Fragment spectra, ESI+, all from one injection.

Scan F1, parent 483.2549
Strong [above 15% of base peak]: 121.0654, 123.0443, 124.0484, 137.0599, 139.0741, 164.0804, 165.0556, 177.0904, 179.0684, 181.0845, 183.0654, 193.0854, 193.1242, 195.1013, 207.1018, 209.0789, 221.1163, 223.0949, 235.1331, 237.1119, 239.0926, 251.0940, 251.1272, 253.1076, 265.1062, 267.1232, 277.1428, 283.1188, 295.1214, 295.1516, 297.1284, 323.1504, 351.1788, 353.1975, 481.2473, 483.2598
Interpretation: No confident formula. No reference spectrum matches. Eluted at 738 s.

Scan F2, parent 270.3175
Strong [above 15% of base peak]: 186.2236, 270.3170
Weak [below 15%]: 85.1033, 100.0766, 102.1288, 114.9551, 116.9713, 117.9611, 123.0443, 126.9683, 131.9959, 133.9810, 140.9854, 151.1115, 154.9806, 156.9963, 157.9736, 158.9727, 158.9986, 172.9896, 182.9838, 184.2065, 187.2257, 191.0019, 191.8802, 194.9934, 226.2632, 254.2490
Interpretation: Tentative composition C18H40N+. Class: Organonitrogen compounds. Confidence 0.86. Eluted at 792 s.
Peak assignments: m/z 85.1033 C6H13+; m/z 102.1288 C6H16N+; m/z 184.2065 C12H26N+ (loss of C6H14); m/z 186.2236 C12H28N+ (loss of C6H12); m/z 270.3170 C18H40N+ (precursor)

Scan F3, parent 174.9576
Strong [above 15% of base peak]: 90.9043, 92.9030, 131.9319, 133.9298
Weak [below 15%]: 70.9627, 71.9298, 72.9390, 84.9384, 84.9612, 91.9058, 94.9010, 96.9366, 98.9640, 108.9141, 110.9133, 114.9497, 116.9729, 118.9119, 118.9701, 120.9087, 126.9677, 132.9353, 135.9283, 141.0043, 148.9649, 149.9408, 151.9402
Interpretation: Reads as inorganic or metal-containing ion. Confidence 0.80. Eluted at 794 s.

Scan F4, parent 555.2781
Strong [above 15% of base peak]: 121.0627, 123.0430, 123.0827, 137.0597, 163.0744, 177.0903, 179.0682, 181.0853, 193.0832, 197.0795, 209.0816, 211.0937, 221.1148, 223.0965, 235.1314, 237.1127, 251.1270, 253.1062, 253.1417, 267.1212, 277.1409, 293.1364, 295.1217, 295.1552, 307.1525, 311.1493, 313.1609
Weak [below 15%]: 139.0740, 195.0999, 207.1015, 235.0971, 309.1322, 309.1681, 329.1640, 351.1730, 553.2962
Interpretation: No confident formula. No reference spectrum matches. Eluted at 610 s.

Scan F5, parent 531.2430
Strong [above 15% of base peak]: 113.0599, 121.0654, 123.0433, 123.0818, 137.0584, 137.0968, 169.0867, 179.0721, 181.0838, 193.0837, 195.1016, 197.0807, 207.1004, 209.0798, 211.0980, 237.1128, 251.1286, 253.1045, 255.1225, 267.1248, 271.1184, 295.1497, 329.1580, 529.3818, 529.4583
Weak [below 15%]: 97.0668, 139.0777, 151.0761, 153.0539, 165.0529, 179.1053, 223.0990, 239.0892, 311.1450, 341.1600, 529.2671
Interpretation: Fragments with one fitting formula: 97.0668 C6H9O+. No confident formula. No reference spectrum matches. Eluted at 632 s.

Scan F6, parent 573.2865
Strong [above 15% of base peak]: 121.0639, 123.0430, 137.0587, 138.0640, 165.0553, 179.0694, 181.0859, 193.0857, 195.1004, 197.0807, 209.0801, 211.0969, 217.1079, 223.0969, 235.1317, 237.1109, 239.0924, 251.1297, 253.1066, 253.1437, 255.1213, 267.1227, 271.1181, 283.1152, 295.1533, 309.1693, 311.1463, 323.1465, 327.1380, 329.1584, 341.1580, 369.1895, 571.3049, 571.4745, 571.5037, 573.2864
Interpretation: Formula candidates: C33H42NaO7+ (score 0.17, explains 100%). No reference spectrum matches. Eluted at 779 s.

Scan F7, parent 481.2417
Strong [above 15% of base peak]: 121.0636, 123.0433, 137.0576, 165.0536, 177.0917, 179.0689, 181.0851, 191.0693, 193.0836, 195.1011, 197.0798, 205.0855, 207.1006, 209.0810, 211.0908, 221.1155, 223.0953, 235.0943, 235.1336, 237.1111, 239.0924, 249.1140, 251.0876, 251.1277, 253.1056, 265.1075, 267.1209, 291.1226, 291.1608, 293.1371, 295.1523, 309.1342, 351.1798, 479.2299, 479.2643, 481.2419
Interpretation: Formula candidates: C23H38NaO9+ (score 0.09, explains 95%). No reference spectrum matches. Eluted at 774 s.

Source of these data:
MS platform: maXis
Study design: Corn silage samples were collected before and after ensiling (fermentation) for a foodomics metabolomics profile. The design supports comparing pre-fermentation and post-fermentation silage.
Run type: blank
Data set: Corn silage samples 2017-2018
